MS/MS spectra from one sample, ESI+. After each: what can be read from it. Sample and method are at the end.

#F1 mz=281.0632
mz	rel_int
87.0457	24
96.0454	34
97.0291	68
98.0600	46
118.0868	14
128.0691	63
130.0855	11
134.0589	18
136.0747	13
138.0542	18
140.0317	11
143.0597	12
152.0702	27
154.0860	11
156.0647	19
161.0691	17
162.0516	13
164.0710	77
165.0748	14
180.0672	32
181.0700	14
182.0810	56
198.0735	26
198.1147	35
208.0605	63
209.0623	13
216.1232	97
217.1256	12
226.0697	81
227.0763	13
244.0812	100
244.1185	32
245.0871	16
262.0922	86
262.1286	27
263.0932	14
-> By mass alone: 118.0868 C5H12NO2+, 98.0600 C5H8NO+, 97.0291 C5H5O2+. Retention 0.3 min.

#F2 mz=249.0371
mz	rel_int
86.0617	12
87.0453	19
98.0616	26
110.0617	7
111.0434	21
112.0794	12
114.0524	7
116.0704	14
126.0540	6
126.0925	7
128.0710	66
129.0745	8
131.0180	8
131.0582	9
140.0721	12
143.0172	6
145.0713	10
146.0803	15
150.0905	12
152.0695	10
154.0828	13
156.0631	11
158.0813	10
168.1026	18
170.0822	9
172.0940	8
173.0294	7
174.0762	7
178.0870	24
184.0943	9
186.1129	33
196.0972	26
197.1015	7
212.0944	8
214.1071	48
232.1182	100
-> By mass alone: 116.0704 C5H10NO2+. Retention 0.3 min.

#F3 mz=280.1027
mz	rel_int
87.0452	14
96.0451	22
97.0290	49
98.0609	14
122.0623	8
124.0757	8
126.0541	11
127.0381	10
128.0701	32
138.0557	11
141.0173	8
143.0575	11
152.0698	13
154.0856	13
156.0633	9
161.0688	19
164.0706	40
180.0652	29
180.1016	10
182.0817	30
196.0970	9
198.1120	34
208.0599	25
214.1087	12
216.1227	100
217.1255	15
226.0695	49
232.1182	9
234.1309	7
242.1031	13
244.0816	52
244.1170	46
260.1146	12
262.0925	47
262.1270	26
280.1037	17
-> Ion formula probably C10H18NO8+. Retention 0.3 min.
Fragment ions: 280.1037 = C10H18NO8+ precursor; 262.0925 = C10H16NO7+ loss of H2O; 244.0816 = C10H14NO6+ loss of 2 H2O; 208.0599 = C10H10NO4+ loss of H8O4; 182.0817 = C9H12NO3+ loss of CH6O5; 180.0652 = C9H10NO3+; 164.0706 = C9H10NO2+; 154.0856 = C8H12NO2+; 152.0698 = C8H10NO2+; 138.0557 = C7H8NO2+; 128.0701 = C6H10NO2+; 124.0757 = C7H10NO+; 98.0609 = C5H8NO+; 97.0290 = C5H5O2+; 96.0451 = C5H6NO+
Candidates for C10H17NO8 [M+H]+, with the chance of each: O=C(O)CCCNC(=O)C1OC(O)C(O)C(O)C1O (in silico) 0.07; O=CC(O)C(O)C(O)C(O)C(=O)NCCCC(=O)O (in silico) 0.06; other 0.87

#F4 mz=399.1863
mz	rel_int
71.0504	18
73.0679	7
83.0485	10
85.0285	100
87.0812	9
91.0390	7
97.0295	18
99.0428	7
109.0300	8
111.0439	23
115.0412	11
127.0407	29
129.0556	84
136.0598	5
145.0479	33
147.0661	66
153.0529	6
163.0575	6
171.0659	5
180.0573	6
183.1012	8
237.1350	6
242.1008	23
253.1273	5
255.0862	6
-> By mass alone: 111.0439 C6H7O2+, 91.0390 C3H7O3+, 85.0285 C4H5O2+. Retention 0.6 min.

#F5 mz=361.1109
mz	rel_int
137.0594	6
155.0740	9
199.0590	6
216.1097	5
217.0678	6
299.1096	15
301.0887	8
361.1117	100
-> Ion formula probably C13H22NaO10+. Retention 0.6 min.
Fragment ions: 361.1117 = C13H22NaO10+ precursor; 301.0887 = C11H18NaO8+ loss of C2H4O2; 299.1096 = C12H20NaO7+ loss of CH2O3; 217.0678 = C7H14NaO6+; 137.0594 = C8H9O2+
Candidates for C13H22O10 [M+Na]+, with the chance of each: CC(=O)OCC(COC1OC(CO)C(O)C(O)C1O)OC(C)=O 0.20; other 0.80

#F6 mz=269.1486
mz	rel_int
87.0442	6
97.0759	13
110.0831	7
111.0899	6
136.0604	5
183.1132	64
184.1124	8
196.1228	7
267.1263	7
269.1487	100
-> Ranked ion formulas (unconfirmed): C13H21N2O4+, score 0.16. By mass alone: 97.0759 C5H9N2+, 87.0442 C4H7O2+. Retention 0.8 min.

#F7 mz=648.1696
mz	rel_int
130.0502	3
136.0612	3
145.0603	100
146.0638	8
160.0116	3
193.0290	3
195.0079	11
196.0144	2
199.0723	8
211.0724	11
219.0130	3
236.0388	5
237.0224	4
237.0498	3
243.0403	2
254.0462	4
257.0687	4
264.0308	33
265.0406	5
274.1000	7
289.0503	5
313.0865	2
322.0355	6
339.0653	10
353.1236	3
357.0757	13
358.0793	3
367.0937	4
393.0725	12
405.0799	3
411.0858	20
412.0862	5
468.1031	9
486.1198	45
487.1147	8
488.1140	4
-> Likely formula C25H33N3O15S ([M+H]+, ion C25H34N3O15S+). Class: Carboxylic acids and derivatives. Retention 1.0 min.
Fragment ions: 411.0858 = C17H19N2O8S+; 393.0725 = C14H19NO10S+•; 264.0308 = C3H10N3O11+; 236.0388 = C11H10NO3S+; 211.0724 = C9H11N2O4+; 199.0723 = C8H11N2O4+; 145.0603 = C5H9N2O3+

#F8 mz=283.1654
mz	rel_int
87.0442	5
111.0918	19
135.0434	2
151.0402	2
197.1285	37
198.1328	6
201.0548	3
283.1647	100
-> Ion formula probably C14H23N2O4+. Retention 1.1 min.
Fragment ions: 283.1647 = C14H23N2O4+ precursor; 197.1285 = C10H17N2O2+ loss of C4H6O2; 135.0434 = C8H7O2+; 111.0918 = C6H11N2+; 87.0442 = C4H7O2+

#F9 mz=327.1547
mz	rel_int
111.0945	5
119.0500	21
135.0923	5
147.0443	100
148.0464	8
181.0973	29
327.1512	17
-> Ion formula probably C15H23N2O6+. Retention 1.5 min.
Fragment ions: 181.0973 = C9H13N2O2+; 147.0443 = C9H7O2+; 135.0923 = C8H11N2+; 119.0500 = C8H7O+

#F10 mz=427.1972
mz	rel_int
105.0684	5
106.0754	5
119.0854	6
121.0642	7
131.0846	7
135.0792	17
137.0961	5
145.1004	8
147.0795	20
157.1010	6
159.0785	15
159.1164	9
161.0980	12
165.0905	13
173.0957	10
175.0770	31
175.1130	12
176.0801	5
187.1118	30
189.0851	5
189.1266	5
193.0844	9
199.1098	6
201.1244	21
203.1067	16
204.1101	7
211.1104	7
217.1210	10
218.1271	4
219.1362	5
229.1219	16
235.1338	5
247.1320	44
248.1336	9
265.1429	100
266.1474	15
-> Ion formula probably C21H31O9+. Another ion of the same compound would help confirm this. Retention 1.9 min.
Fragment ions: 265.1429 = C15H21O4+; 235.1338 = C14H19O3+; 229.1219 = C15H17O2+; 203.1067 = C13H15O2+; 187.1118 = C13H15O+; 175.1130 = C12H15O+; 173.0957 = C12H13O+; 165.0905 = C10H13O2+; 159.1164 = C12H15+; 157.1010 = C12H13+; 137.0961 = C9H13O+; 121.0642 = C8H9O+; 119.0854 = C9H11+

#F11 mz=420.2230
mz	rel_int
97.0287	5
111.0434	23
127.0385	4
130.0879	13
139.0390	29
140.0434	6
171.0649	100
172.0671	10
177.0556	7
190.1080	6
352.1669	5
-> Ion formula probably C19H34NO9+. Retention 3.0 min.
Fragment ions: 190.1080 = C8H16NO4+; 177.0556 = C10H9O3+; 171.0649 = C8H11O4+; 139.0390 = C7H7O3+; 111.0434 = C6H7O2+; 97.0287 = C5H5O2+

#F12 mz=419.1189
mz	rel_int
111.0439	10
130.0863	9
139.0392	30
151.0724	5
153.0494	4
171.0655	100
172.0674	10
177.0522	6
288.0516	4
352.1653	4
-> Ion formula probably C17H23O12+. Retention 3.0 min.
Fragment ions: 171.0655 = C8H11O4+; 139.0392 = C7H7O3+; 111.0439 = C6H7O2+

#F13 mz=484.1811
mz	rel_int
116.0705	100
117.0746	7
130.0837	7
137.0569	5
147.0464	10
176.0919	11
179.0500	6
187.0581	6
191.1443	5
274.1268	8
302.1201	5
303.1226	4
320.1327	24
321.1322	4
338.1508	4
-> Ion formula probably C22H30NO11+. Retention 3.1 min.
Fragment ions: 179.0500 = C13H7O+; 176.0919 = C7H14NO4+; 116.0705 = C5H10NO2+

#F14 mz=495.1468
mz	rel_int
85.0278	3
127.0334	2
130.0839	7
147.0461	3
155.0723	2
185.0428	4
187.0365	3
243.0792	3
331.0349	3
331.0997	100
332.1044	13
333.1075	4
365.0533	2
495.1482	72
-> Tentatively CC1OC(OCC2OC(OC(=O)C=Cc3ccc(O)cc3)C(O)C(O)C2O)C(O)C(O)C1O or a related isomer (C21H28O12, [M+Na]+). Retention 3.1 min.
Fragment ions: 495.1482 = C21H28NaO12+ precursor; 331.0997 = C12H20NaO9+
Candidates for C21H28O12 [M+Na]+, with the chance of each: CC1OC(OCC2OC(OC(=O)C=Cc3ccc(O)cc3)C(O)C(O)C2O)C(O)C(O)C1O 0.31; other 0.69

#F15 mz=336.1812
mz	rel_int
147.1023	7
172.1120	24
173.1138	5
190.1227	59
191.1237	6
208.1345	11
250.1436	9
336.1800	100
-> Ranked ion formulas (unconfirmed): C18H26NO5+, score 0.48. Neutral losses: C6H10O4 to 190.1227. By mass alone: 172.1120 C12H14N+, 147.1023 C7H15O3+. Retention 3.1 min.

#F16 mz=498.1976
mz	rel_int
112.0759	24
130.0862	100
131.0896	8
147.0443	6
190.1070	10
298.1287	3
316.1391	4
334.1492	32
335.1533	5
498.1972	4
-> Likely formula C23H31NO11 ([M+H]+, ion C23H32NO11+). Retention 3.2 min.
Fragment ions: 498.1972 = C23H32NO11+ precursor; 334.1492 = C14H24NO8+; 316.1391 = C14H22NO7+; 190.1070 = C8H16NO4+; 147.0443 = C9H7O2+; 130.0862 = C6H12NO2+; 112.0759 = C6H10NO+

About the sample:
Source given for the study: food metagenome
Mass spectrometer: maXis
Study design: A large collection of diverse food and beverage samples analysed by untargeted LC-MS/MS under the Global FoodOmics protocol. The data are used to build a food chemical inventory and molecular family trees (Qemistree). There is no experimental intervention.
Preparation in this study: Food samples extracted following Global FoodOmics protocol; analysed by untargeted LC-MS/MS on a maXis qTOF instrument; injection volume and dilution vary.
Method: dilution 1x
Material: avocado
Project: GFOP - subsets - Qemistree
MassIVE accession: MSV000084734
